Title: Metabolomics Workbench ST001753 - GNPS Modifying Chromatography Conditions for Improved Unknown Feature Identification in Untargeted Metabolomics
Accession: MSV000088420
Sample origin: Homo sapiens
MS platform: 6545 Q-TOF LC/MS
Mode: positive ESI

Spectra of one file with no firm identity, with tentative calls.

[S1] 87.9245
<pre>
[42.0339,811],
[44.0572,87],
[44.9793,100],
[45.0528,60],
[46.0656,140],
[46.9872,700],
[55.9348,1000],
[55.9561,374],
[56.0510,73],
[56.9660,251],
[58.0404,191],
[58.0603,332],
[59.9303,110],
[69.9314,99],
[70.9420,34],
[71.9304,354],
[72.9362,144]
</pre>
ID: Reads as inorganic or metal-containing ion. Confidence 0.80.

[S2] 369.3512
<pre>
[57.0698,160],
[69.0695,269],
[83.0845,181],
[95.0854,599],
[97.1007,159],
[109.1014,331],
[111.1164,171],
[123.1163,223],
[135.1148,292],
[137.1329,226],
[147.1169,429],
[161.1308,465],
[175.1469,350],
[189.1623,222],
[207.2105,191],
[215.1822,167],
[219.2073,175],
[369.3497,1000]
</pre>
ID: Small ions: 147.1169 C11H15+, 123.1163 C9H15+, 111.1164 C8H15+, 109.1014 C8H13+, 97.1007 C7H13+, 95.0854 C7H11+, 69.0695 C5H9+, 57.0698 C4H9+.

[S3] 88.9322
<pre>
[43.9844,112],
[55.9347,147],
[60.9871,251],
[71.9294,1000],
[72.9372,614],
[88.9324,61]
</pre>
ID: Reads as inorganic or metal-containing ion. Confidence 0.80.

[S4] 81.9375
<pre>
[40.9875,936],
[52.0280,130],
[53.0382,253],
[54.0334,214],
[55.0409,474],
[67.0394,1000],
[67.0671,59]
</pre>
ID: Unassigned.

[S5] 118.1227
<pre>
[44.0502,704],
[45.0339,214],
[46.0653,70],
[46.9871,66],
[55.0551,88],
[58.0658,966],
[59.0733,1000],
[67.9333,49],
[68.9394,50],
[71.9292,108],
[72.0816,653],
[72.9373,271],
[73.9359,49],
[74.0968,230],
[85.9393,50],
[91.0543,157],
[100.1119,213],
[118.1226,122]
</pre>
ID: Tentatively N,N-Diethylethanolamine, CCN(CC)CCO (C6H15NO, [M+H]+). The call may need more than this one scan. Confidence 0.55.
Chance of each structure for C6H15NO [M+H]+: N,N-Diethylethanolamine, CCN(CC)CCO: 55%; none of these: 45%
Peak assignments: 118.1226 = C6H16NO+ precursor; 100.1119 = C6H14N+ (loss of H2O); 74.0968 = C4H12N+ (loss of C2H4O); 72.0816 = C4H10N+ (loss of C2H6O); 58.0658 = C3H8N+ (loss of C3H8O); 46.0653 = C2H8N+ (loss of C4H8O); 45.0339 = C2H5O+ (loss of C4H11N); 44.0502 = C2H6N+ (loss of C4H10O)

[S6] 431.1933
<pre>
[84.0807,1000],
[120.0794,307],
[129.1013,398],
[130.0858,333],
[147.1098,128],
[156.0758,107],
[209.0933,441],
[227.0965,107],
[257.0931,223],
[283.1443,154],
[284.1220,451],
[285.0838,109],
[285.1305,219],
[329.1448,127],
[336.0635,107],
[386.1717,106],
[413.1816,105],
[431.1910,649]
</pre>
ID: Precursor loses H2O to 413.1816, CH3NO to 386.1717. Small ions: 156.0758 C6H10N3O2+, 130.0858 C6H12NO2+, 84.0807 C5H10N+. Commonly read as 84.0807 (lysine or pipecolate immonium), though other structures fit.

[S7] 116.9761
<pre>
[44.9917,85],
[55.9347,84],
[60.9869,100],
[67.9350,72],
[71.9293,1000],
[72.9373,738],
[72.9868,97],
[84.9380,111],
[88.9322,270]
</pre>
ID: Reads as inorganic or metal-containing ion. Confidence 0.80.

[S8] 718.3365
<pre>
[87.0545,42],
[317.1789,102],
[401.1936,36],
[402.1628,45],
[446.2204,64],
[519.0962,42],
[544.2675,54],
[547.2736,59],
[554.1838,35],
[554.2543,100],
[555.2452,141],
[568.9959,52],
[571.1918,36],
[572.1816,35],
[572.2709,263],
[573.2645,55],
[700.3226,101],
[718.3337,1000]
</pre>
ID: Precursor loses H2O to 700.3226. Small ions: 87.0545 C3H7N2O+. Formula candidates: C34H46F2N7O8+ 0.50; C37H45FN7O7+ 0.50.

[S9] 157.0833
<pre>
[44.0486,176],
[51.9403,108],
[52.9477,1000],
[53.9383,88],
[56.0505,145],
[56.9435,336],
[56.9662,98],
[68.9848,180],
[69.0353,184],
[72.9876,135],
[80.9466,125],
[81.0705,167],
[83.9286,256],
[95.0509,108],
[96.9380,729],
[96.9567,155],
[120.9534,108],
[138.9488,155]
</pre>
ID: Reads as inorganic or metal-containing ion. Confidence 0.80.

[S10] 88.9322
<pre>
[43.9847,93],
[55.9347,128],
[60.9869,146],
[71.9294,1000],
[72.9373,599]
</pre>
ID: Reads as inorganic or metal-containing ion. Confidence 0.80.

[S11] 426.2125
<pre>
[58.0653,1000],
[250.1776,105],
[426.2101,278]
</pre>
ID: [M+H]+ of C21H31NO8; a weak lead is O-Desmethyltramadol glucuronide, CN(C)CC1CCCCC1(O)c1cccc(OC2OC(C(=O)O)C(O)C(O)C2O)c1 or something close to it. Confidence 0.51.
Chance of each structure for C21H31NO8 [M+H]+: O-Desmethyltramadol glucuronide, CN(C)CC1CCCCC1(O)c1cccc(OC2OC(C(=O)O)C(O)C(O)C2O)c1: 51%; CN(C)CC1CCCCC1(OC1OC(C(=O)O)C(O)C(O)C1O)c1cccc(O)c1: 11%; none of these: 38%
Peak assignments: 426.2101 = C21H32NO8+ precursor; 58.0653 = C3H8N+

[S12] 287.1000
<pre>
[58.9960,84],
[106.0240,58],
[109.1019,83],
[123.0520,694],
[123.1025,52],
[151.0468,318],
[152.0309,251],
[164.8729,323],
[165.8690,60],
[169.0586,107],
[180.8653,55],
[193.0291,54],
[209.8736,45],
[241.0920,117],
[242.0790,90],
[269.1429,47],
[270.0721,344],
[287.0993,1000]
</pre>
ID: Tentatively Phenylacetylglutamine, NC(=O)CCC(NC(=O)Cc1ccccc1)C(=O)O (C13H16N2O4, [M+Na]+). Confidence 0.56.
Chance of each structure for C13H16N2O4 [M+Na]+: Phenylacetylglutamine, NC(=O)CCC(NC(=O)Cc1ccccc1)C(=O)O: 56%; none of these: 44%
Peak assignments: 287.0993 = C13H16N2NaO4+ precursor; 270.0721 = C13H13NNaO4+ (loss of NH3); 242.0790 = C12H13NNaO3+ (loss of CH3NO); 169.0586 = C5H10N2NaO3+; 152.0309 = C5H7NNaO3+; 151.0468 = C5H8N2NaO2+; 123.0520 = C4H8N2NaO+

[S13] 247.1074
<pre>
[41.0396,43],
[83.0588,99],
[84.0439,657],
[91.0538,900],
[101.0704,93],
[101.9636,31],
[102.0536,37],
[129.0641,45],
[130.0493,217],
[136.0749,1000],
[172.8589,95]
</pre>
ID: [M+H-H2O]+ of C13H16N2O4, probably Phenylacetylglutamine, NC(=O)CCC(NC(=O)Cc1ccccc1)C(=O)O. Confidence 0.89.
Chance of each structure: Phenylacetylglutamine, NC(=O)CCC(NC(=O)Cc1ccccc1)C(=O)O as [M+H-H2O]+: 89%; Antineoplaston A10, O=C1CCC(NC(=O)Cc2ccccc2)C(=O)N1 as [M+H]+: 7%; none of these: 4%
Peak assignments: 136.0749 = C8H10NO+; 130.0493 = C5H8NO3+; 101.0704 = C4H9N2O+; 91.0538 = C7H7+ benzyl/tropylium; 84.0439 = C4H6NO+

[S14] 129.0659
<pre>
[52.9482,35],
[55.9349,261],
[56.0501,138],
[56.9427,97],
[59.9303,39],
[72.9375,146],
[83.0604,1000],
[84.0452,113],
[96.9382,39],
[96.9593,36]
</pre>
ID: Tentatively 2-Amino-4-cyanobutanoic acid, N#CCCC(N)C(=O)O (C5H8N2O2, [M+H]+). Class: Carboxylic acids and derivatives. Confidence 0.60.
Chance of each structure for C5H8N2O2 [M+H]+: 2-Amino-4-cyanobutanoic acid, N#CCCC(N)C(=O)O: 60%; none of these: 40%
Peak assignments: 83.0604 = C4H7N2+ (loss of CH2O2); 56.0501 = C3H6N+ (loss of C2H3NO2)

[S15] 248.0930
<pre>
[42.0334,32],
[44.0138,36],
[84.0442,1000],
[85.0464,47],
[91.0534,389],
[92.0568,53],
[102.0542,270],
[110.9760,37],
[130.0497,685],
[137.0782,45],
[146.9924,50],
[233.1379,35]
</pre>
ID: [M+H-H2O]+ of C13H15NO5; a weak lead is N-Phenylacetylglutamic acid, O=C(O)CCC(NC(=O)Cc1ccccc1)C(=O)O or something close to it. Confidence 0.61.
Chance of each structure for C13H15NO5 [M+H-H2O]+: N-Phenylacetylglutamic acid, O=C(O)CCC(NC(=O)Cc1ccccc1)C(=O)O: 43%; none of these: 57%
Peak assignments: 130.0497 = C5H8NO3+; 102.0542 = C4H8NO2+; 91.0534 = C7H7+; 84.0442 = C4H6NO+

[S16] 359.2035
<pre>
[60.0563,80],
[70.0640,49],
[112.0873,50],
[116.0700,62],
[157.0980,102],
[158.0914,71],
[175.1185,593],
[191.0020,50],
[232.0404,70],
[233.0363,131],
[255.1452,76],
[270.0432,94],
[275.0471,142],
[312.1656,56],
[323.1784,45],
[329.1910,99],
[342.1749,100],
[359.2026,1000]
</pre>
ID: Tentative composition C14H27N6O5+. Confidence 0.57.
Peak assignments: 359.2026 = C14H27N6O5+ precursor; 342.1749 = C14H24N5O5+ (loss of NH3); 329.1910 = C13H25N6O4+ (loss of CH2O); 312.1656 = C13H22N5O4+ (loss of CH5NO); 255.1452 = C11H19N4O3+; 175.1185 = C6H15N4O2+; 158.0914 = C6H12N3O2+; 116.0700 = C5H10NO2+; 112.0873 = C5H10N3+; 70.0640 = C4H8N+

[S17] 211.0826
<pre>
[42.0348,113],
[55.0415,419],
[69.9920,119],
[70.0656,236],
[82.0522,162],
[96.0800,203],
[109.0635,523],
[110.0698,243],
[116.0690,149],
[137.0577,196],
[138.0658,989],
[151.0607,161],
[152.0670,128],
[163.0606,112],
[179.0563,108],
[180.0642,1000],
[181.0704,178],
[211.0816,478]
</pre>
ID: Ion C8H11N4O3+, likely [M+H]+ of C8H10N4O3; structure open. The call may need more than this one scan. Confidence 0.70.
Chance of each structure for C8H10N4O3 [M+H]+: COn1c(=O)c2c(ncn2C)n(C)c1=O (in silico): 12%; 1-methoxy-3,8-dimethyl-7H-purine-2,6-dione, COn1c(=O)c2[nH]c(C)nc2n(C)c1=O: 3%; 6-methoxy-1,4-dimethylpyrazolo[4,5-d]pyrimidine-5,7-dione, COn1c(=O)c2c(cnn2C)n(C)c1=O: 3%; none of these: 82%
Peak assignments: 211.0816 = C8H11N4O3+ precursor; 180.0642 = C7H8N4O2+•; 179.0563 = C7H7N4O2+ (loss of CH4O); 163.0606 = C7H7N4O+ (loss of CH4O2); 151.0607 = C6H7N4O+ (loss of C2H4O2); 138.0658 = C6H8N3O+ (loss of C2H3NO2); 137.0577 = C6H7N3O+•; 109.0635 = C5H7N3+•; 96.0800 = C6H10N+; 70.0656 = C4H8N+; 69.9920 = C2NO2+

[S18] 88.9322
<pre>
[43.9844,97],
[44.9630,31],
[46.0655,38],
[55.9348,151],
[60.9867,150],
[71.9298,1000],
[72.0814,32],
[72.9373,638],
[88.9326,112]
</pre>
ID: Reads as inorganic or metal-containing ion. Confidence 0.80.

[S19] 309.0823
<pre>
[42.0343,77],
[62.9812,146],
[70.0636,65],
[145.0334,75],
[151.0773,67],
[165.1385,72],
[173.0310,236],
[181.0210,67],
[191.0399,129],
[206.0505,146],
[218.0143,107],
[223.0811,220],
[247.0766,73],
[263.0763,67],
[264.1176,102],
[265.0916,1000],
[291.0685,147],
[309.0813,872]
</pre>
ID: Precursor loses CO2 to 265.0916, C3H2O3 to 223.0811. Small ions: 42.0343 C2H4N+.

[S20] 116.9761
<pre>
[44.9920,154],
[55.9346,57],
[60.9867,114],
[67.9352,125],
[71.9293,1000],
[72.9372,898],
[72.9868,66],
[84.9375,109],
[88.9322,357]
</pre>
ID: Reads as inorganic or metal-containing ion. Confidence 0.80.

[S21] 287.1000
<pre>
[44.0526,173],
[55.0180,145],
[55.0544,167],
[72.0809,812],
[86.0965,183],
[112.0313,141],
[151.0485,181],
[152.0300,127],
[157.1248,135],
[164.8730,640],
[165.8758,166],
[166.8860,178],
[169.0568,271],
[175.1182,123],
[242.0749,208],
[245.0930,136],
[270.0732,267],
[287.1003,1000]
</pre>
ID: Precursor loses NH3 to 270.0732. Small ions: 86.0965 C5H12N+, 72.0809 C4H10N+, 55.0544 C4H7+, 55.0180 C3H3O+. Commonly read as 86.0965 (leucine or isoleucine immonium), though other structures fit.

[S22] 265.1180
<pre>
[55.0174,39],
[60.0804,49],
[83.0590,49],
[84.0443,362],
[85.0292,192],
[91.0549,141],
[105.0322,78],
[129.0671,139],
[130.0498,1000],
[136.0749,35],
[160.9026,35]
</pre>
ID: Tentative composition C13H17N2O4+. The call may need more than this one scan. Confidence 0.61.
Chance of each structure for C13H16N2O4 [M+H]+: Phenylacetylglutamine, NC(=O)CCC(NC(=O)Cc1ccccc1)C(=O)O: 49%; none of these: 51%
Peak assignments: 130.0498 = C5H8NO3+; 91.0549 = C7H7+; 85.0292 = C4H5O2+; 84.0443 = C4H6NO+; 60.0804 = C3H10N+

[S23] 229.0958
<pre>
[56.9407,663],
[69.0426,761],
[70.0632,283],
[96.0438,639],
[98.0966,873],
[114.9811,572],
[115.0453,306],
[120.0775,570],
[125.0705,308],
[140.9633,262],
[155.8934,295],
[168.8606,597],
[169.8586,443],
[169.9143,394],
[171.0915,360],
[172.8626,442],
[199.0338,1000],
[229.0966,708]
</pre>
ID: Small ions: 171.0915 C11H11N2+, 125.0705 C6H9N2O+, 98.0966 C6H12N+.

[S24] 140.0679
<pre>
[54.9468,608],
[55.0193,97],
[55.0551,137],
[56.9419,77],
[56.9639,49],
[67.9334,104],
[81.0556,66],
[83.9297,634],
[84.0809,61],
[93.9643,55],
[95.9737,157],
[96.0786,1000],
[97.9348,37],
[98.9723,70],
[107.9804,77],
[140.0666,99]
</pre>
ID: Precursor loses CO2 to 96.0786. Small ions: 84.0809 C5H10N+.

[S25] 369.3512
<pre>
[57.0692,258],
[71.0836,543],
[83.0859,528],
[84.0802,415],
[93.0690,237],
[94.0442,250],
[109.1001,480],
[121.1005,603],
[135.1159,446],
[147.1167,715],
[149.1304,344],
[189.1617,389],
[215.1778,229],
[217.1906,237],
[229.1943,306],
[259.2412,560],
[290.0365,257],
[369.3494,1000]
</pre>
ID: Small ions: 147.1167 C11H15+, 135.1159 C10H15+, 121.1005 C9H13+, 93.0690 C7H9+, 84.0802 C5H10N+, 83.0859 C6H11+, 57.0692 C4H9+. Commonly read as 84.0802 (lysine or pipecolate immonium), though other structures fit.
